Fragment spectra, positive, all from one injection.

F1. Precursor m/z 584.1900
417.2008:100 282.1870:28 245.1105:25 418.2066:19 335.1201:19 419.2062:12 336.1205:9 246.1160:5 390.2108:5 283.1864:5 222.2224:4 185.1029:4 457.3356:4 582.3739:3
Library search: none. Candidate ion formulas, none certain: C25H34N3O11S+, score 0.21. tR 9.8 min.

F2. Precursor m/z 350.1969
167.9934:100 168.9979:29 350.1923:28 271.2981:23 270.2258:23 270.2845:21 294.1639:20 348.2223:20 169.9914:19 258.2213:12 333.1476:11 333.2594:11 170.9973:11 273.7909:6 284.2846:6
Best ion formula, uncertain: C20H32NS2+. A better scan would help confirm this. tR 9.9 min.

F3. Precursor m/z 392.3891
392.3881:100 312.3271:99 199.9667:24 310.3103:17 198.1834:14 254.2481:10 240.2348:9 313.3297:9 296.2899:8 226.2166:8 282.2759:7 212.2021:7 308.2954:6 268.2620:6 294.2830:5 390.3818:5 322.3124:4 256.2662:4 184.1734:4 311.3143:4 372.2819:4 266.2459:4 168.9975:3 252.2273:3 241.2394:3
Best ion formula, uncertain: C26H50NO+. A better scan would help confirm this. tR 9.9 min.
Peaks:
  m/z 226.2166 C14H28NO+
  m/z 254.2481 C16H32NO+
  m/z 268.2620 C17H34NO+
  m/z 308.2954 C20H38NO+ (loss of C6H12)
  m/z 310.3103 C20H40NO+ (loss of C6H10)
  m/z 312.3271 C20H42NO+ (loss of C6H8)
  m/z 392.3881 precursor

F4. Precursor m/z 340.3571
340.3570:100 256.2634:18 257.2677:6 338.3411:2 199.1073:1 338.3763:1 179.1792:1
C22H46NO+; most likely C22H45NO as [M+H]+. No structure assigned. tR 9.9 min.
Possible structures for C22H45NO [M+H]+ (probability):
  N-hexylhexadecanamide, CCCCCCCCCCCCCCCC(=O)NCCCCCC (13%)
  not listed (87%)
Peaks:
  m/z 256.2634 C16H34NO+ (loss of C6H12)
  m/z 340.3570 precursor

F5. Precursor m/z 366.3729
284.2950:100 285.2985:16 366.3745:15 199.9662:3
[M+H]+ of C24H47NO; a weak lead is N-cyclohexyloctadecanamide, CCCCCCCCCCCCCCCCCC(=O)NC1CCCCC1 or something close to it. tR 9.9 min.
Possible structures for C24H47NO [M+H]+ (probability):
  N-cyclohexyloctadecanamide, CCCCCCCCCCCCCCCCCC(=O)NC1CCCCC1 (66%)
  not listed (34%)
Peaks:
  m/z 284.2950 C18H38NO+ (loss of C6H10)
  m/z 366.3745 precursor

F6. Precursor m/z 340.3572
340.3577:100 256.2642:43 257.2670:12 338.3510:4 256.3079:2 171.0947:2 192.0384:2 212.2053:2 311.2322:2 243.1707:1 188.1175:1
Ion formula C22H46NO+; adduct and structure open. A better scan would help confirm this. tR 9.9 min.
Peaks:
  m/z 256.2642 C16H34NO+ (loss of C6H12)

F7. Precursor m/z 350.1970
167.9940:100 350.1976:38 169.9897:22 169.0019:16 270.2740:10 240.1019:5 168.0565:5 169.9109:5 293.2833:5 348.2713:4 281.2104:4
C20H32NS2+; most likely C20H31NS2 as [M+H]+. No structure assigned. Likely class: Benzothiazoles. A better scan would help confirm this. tR 10.0 min.
Possible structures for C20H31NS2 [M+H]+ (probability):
  CCCCCCCCCCCCCSc1nc2ccccc2s1 (in silico) (12%)
  not listed (88%)
Peaks:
  m/z 167.9940 C7H6NS2+
  m/z 169.0019 C7H7NS2+•
  m/z 350.1976 precursor

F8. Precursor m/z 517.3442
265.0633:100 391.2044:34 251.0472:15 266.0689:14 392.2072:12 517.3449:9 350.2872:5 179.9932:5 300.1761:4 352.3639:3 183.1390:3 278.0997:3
C31H50O4P+; most likely C31H49O4P as [M+H]+. No structure assigned. Likely class: Organic phosphoric acids and derivatives. A better scan would help confirm this. tR 10.0 min.
Possible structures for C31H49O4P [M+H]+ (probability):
  CC(C)OP(=O)(Oc1ccc(C(C)(C)C)cc1C(C)(C)C)Oc1ccc(C(C)(C)C)cc1C(C)(C)C (in silico) (11%)
  CCCOP(=O)(Oc1ccc(C(C)(C)C)cc1C(C)(C)C)Oc1ccc(C(C)(C)C)cc1C(C)(C)C (in silico) (5%)
  not listed (84%)
Peaks:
  m/z 251.0472 C12H12O4P+
  m/z 391.2044 C22H32O4P+
  m/z 517.3449 precursor

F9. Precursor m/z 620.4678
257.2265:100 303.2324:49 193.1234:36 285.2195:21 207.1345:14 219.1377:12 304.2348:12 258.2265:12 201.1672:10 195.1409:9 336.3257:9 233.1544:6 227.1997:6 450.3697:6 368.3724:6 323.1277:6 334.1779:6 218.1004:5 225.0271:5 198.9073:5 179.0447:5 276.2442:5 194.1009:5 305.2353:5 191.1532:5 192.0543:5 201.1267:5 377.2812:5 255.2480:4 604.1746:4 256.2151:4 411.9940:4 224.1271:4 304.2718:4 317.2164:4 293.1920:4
Best ion formula, uncertain: C40H62NO4+. A better scan would help confirm this. tR 10.1 min.
Peaks:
  m/z 201.1267 C14H17O+
  m/z 219.1377 C14H19O2+
  m/z 224.1271 C12H18NO3+
  m/z 227.1997 C14H27O2+
  m/z 233.1544 C15H21O2+
  m/z 257.2265 C19H29+
  m/z 303.2324 C20H31O2+
  m/z 323.1277 C20H19O4+
  m/z 336.3257 C22H42NO+

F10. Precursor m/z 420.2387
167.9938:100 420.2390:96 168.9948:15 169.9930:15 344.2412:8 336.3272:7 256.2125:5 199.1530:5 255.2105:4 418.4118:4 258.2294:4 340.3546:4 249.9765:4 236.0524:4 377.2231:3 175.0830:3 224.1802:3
Best ion formula, uncertain: C24H38NOS2+. tR 10.1 min.
Possible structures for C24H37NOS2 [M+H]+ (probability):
  CCCCCCCCCCCCCCCCC(=O)Sc1nc2ccccc2s1 (in silico) (20%)
  not listed (80%)
Peaks:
  m/z 167.9938 C7H6NS2+
  m/z 255.2105 C19H27+
  m/z 344.2412 C22H34NS+ (loss of C2H4OS)
  m/z 420.2390 precursor

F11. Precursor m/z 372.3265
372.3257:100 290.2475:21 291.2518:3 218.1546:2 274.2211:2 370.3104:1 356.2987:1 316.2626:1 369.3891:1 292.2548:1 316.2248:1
C25H42NO+; most likely C25H41NO as [M+H]+. No structure assigned. tR 10.1 min.
Peaks:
  m/z 218.1546 C14H20NO+
  m/z 290.2475 C19H32NO+ (loss of C6H10)
  m/z 316.2626 C21H34NO+ (loss of C4H8)
  m/z 372.3257 precursor

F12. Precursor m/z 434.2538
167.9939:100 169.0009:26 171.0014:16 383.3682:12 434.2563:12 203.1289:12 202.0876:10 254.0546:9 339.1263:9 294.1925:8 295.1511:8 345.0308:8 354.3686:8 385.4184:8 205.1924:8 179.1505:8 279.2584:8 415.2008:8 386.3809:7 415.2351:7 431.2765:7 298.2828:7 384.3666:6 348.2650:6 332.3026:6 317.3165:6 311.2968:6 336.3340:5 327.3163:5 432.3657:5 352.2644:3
Best ion formula, uncertain: C24H36NO6+. A better scan would help confirm this. tR 10.1 min.

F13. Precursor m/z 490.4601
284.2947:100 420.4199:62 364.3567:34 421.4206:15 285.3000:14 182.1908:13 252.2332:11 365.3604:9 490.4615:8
Best ion formula, uncertain: C32H60NO2+. A better scan would help confirm this. tR 10.2 min.
Peaks:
  m/z 182.1908 C12H24N+
  m/z 284.2947 C18H38NO+
  m/z 364.3567 C24H46NO+
  m/z 420.4199 C28H54NO+ (loss of C4H6O)
  m/z 490.4615 precursor

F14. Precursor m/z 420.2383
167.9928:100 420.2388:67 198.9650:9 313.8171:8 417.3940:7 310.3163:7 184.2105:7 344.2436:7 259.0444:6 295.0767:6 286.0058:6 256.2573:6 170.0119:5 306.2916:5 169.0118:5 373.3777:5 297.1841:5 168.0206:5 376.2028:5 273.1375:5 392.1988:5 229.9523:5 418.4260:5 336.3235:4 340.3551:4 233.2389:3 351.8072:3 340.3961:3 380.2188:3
Best ion formula, uncertain: C24H38NOS2+. A better scan would help confirm this. tR 10.2 min.
Possible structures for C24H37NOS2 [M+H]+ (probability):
  CCCCCCCCCCCCCCCCC(=O)Sc1nc2ccccc2s1 (in silico) (13%)
  not listed (87%)
Peaks:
  m/z 167.9928 C7H6NS2+
  m/z 420.2388 precursor

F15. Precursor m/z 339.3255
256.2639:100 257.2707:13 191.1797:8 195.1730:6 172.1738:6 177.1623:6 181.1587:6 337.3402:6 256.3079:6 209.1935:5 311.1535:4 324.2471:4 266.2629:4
Best ion formula, uncertain: C22H43O2+. A better scan would help confirm this. Much of the strong signal is not assigned to this ion. tR 10.2 min.

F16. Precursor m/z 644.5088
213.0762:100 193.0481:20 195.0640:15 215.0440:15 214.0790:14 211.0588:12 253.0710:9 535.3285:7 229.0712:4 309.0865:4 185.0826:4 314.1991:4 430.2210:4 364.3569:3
Best ion formula, uncertain: C36H70NO8+. A better scan would help confirm this. tR 10.3 min.
Peaks:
  m/z 213.0762 C10H13O5+
  m/z 229.0712 C10H13O6+
  m/z 253.0710 C12H13O6+

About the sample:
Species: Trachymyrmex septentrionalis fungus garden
Instrument: maXis
Material: fungus garden
Method: C18 reversed phase, ESI, maXis Q-TOF
Extract: dichloromethane/methanol
Project: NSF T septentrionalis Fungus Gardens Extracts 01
